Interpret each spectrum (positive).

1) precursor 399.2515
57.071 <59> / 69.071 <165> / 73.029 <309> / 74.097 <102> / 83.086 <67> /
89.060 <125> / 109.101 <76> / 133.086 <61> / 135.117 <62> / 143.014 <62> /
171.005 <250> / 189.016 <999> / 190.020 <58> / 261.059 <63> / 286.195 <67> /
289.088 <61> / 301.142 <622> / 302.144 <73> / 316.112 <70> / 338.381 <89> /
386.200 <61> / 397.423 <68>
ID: Likely formula C23H36O4 ([M+Na]+, ion C23H36NaO4+). Class: Benzene and substituted derivatives. (p = 0.86). Eluted at 18.6 min.
Peaks: 57.071 C4H9+; 69.071 C5H9+; 73.029 C3H5O2+; 83.086 C6H11+; 109.101 C8H13+; 135.117 C10H15+; 189.016 C8H6NaO4+; 301.142 C16H22NaO4+ (loss of C7H14)
Chance of each structure for C23H36O4 [M+Na]+: 2-O-heptan-2-yl 1-O-octyl benzene-1,2-dicarboxylate, CCCCCCCCOC(=O)c1ccccc1C(=O)OC(C)CCCCC, p=0.06; CCCCCCCCOC(=O)c1ccccc1C(=O)OC(C(C)C)C(C)C, p=0.06; 2-O-heptan-4-yl 1-O-octyl benzene-1,2-dicarboxylate, CCCCCCCCOC(=O)c1ccccc1C(=O)OC(CCC)CCC, p=0.05; 1-O-heptyl 2-O-octyl benzene-1,2-dicarboxylate, CCCCCCCCOC(=O)c1ccccc1C(=O)OCCCCCCC (in silico), p=0.04; CCCCCCCCOC(=O)c1ccccc1C(=O)OC(C)CCC(C)C, p=0.03; none of these, p=0.76

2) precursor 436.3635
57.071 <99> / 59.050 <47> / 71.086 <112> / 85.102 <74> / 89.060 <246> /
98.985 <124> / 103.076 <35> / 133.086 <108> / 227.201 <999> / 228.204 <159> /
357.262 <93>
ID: Tentative formulas, best first: C23H50NO6+ (score 0.78, explains 77%). If right, neutral C23H46O6, [M+NH4]+. Under C23H50NO6+: fragments: 227.201 C14H27O2+, 85.102 C6H13+, 71.086 C5H11+, 59.050 C3H7O+, 57.071 C4H9+. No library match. Eluted at 18.5 min.

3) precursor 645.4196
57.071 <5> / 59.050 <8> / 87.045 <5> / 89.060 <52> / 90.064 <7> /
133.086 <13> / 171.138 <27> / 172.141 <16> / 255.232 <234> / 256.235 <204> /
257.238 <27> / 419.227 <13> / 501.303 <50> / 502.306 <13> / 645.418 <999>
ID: Likely formula C32H62O11 ([M+Na]+, ion C32H62NaO11+). Class: Fatty Acyls. (p = 0.88). Eluted at 18.5 min.
Peaks: 89.060 C4H9O2+; 171.138 C10H19O2+; 255.232 C16H31O2+; 501.303 C24H46NaO9+; 645.418 C32H62NaO11+ (precursor)
Chance of each structure for C32H62O11 [M+Na]+: CCCCCCCC(=O)OCCOCCOCCOCCOCCOCCOCCOCCOC(=O)CCCCCCC, p=0.30; CCCCC(CC)C(=O)OCCOCCOCCOCCOCCOCCOCCOCCOC(=O)C(CC)CCCC, p=0.25; CCCCCCCC(=O)OCCOCCOCCOCCOCCOCCOCCOCCOC(=O)C(CC)CCCC, p=0.07; none of these, p=0.38

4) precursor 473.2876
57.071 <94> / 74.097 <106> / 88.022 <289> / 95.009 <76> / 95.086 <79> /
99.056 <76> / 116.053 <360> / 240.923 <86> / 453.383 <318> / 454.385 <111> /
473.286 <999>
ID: Small ions: 99.056 C4H7N2O+, 95.086 C7H11+, 74.097 C4H12N+, 57.071 C4H9+. Formula: undetermined. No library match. Eluted at 18.4 min.

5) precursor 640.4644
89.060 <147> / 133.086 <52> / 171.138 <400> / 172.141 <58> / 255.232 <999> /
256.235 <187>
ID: Tentatively CCCCCCCCC(=O)OCCOCCOCCOCCOCCOCCOCCOCCOC(=O)CCCCCC or a related isomer (C32H62O11, [M+NH4]+). Class: Fatty Acyls. (p = 0.51). Eluted at 18.5 min.
Peaks: 89.060 C4H9O2+; 171.138 C10H19O2+; 255.232 C16H31O2+

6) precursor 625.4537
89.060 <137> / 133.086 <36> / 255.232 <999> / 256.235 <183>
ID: [M+H]+ of C32H64O11; probably CCCCCCCCCCCCCC(=O)OCCOCCOCCOCCOCCOCCOCCOCCOCCO or a near isomer. (p = 0.72). Eluted at 18.6 min.
Peaks: 89.060 C4H9O2+; 255.232 C16H31O2+
Chance of each structure for C32H64O11 [M+H]+: CCCCCCCCCCCCCC(=O)OCCOCCOCCOCCOCCOCCOCCOCCOCCO, p=0.72; none of these, p=0.28

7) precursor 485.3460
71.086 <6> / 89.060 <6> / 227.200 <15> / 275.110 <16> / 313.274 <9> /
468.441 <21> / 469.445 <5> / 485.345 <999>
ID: Likely formula C25H50O7 ([M+Na]+, ion C25H50NaO7+). This ion alone may not settle the call. (p = 0.89). Eluted at 18.3 min.
Peaks: 71.086 C5H11+; 227.200 C14H27O2+; 275.110 C10H20NaO7+; 313.274 C19H37O3+; 485.345 C25H50NaO7+ (precursor)

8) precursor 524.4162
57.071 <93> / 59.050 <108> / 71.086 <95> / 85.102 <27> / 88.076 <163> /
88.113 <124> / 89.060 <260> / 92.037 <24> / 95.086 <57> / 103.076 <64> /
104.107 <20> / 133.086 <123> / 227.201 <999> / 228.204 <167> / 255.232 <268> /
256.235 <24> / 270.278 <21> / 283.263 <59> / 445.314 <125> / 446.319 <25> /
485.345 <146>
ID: Tentative composition C27H58NO8+. (p = 0.84). Eluted at 18.3 min.
Peaks: 57.071 C4H9+; 59.050 C3H7O+; 71.086 C5H11+; 88.076 C4H10NO+; 88.113 C5H14N+; 95.086 C7H11+; 103.076 C5H11O2+; 227.201 C14H27O2+; 255.232 C16H31O2+

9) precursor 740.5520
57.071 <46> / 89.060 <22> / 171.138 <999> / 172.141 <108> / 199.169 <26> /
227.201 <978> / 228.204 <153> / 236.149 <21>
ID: [M+NH4]+ of C38H74O12; probably CCCCCCCCCCCC(=O)OCCOCCOCCOCCOCCOCCOCCOCCOCCOC(=O)CCCCCCC or a near isomer. Class: Glycerolipids. (p = 0.73). Eluted at 18.3 min.
Peaks: 57.071 C4H9+; 171.138 C10H19O2+; 227.201 C14H27O2+
Chance of each structure for C38H74O12 [M+NH4]+: CCCCCCCCCCCC(=O)OCCOCCOCCOCCOCCOCCOCCOCCOCCOC(=O)CCCCCCC, p=0.73; CCCCCCCCCCCC(=O)OCCOCCOCCOCCOCCOCCOCCOCCOCCOC(=O)C(CC)CCCC, p=0.06; none of these, p=0.21

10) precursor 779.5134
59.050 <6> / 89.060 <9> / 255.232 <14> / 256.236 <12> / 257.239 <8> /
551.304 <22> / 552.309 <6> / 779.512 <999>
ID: Tentative composition C38H76NaO14+. (p = 0.54). Eluted at 18.3 min.
Peaks: 59.050 C3H7O+; 89.060 C4H9O2+; 255.232 C16H31O2+; 551.304 C24H48NaO12+; 779.512 C38H76NaO14+ (precursor)
Chance of each structure for C38H76O14 [M+Na]+: CCCCCCCCCCCCCC(=O)OCCOCCOCCOCCOCCOCCOCCOCCOCCOCCOCCOCCO, p=0.37; none of these, p=0.63

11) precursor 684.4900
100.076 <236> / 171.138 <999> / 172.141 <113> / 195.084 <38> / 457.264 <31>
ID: Small ions: 100.076 C5H10NO+. Tentative formulas, best first: C38H70NO7S+ (score 0.15, explains 70%). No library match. Eluted at 18.3 min.

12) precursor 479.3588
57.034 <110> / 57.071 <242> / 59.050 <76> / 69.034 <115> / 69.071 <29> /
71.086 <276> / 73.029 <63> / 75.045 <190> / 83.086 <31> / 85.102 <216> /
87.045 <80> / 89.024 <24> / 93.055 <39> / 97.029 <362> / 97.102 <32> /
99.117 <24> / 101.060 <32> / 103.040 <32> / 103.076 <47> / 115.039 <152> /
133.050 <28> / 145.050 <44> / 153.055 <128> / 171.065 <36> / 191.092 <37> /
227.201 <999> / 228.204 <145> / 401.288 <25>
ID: Tentatively the lipid MGMG O-16:0 (C25H50O8, [M+H]+). (p = 0.58). Eluted at 18.3 min.
Peaks: 57.034 C3H5O+; 57.071 C4H9+; 59.050 C3H7O+; 69.034 C4H5O+; 71.086 C5H11+; 73.029 C3H5O2+; 75.045 C3H7O2+; 85.102 C6H13+; 87.045 C4H7O2+; 97.029 C5H5O2+; 103.076 C5H11O2+; 115.039 C5H7O3+; 145.050 C6H9O4+; 153.055 C8H9O3+; 227.201 C14H27O2+

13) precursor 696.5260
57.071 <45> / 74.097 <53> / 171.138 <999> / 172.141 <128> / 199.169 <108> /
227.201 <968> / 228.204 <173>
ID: Tentatively CCCCCCCCCCCC(=O)OCCOCCOCCOCCOCCOCCOCCOCCOC(=O)CCCCCCC or a related isomer (C36H70O11, [M+NH4]+). Class: Fatty Acyls. (p = 0.59). Eluted at 18.5 min.
Peaks: 57.071 C4H9+; 171.138 C10H19O2+; 199.169 C12H23O2+; 227.201 C14H27O2+
Chance of each structure for C36H70O11 [M+NH4]+: CCCCCCCCCCCC(=O)OCCOCCOCCOCCOCCOCCOCCOCCOC(=O)CCCCCCC, p=0.59; CCCCCCCCCCCC(=O)OCCOCCOCCOCCOCCOCCOCCOCCOC(=O)C(CC)CCCC, p=0.13; none of these, p=0.28

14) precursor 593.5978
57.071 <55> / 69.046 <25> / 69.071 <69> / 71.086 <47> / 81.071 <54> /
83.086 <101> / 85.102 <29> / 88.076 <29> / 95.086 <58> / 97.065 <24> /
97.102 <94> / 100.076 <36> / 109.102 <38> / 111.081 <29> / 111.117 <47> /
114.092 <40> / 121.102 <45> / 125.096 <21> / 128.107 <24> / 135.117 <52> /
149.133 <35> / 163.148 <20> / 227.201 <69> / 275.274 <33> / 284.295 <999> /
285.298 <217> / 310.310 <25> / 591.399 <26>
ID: Tentative formulas, best first: C38H77N2O2+ (score 0.64, explains 92%). If right, neutral C38H76N2O2, [M+H]+. Under C38H77N2O2+: main product ions: 284.295 C18H38NO+, 227.201 C14H27O2+, 135.117 C10H15+, 121.102 C9H13+, 114.092 C6H12NO+, 111.117 C8H15+, 97.102 C7H13+, 95.086 C7H11+, 83.086 C6H11+, 81.071 C6H9+, 71.086 C5H11+, 69.071 C5H9+, 57.071 C4H9+. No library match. Eluted at 18.1 min.

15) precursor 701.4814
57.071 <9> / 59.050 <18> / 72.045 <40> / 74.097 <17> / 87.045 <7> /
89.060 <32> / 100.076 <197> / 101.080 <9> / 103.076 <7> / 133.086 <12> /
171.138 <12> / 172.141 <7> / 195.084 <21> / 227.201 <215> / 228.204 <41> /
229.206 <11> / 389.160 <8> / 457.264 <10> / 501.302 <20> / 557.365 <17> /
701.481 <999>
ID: Reads as siloxane background ion. This scan alone may not settle the call. (p = 0.93). Eluted at 18.5 min.

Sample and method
Sample origin: Theonella swinhoei
Instrument: Q Exactive
Study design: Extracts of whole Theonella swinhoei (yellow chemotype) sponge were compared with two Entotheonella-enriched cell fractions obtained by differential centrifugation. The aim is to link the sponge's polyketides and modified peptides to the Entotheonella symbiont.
Sample metadata: strain: yellow chemotype
Study: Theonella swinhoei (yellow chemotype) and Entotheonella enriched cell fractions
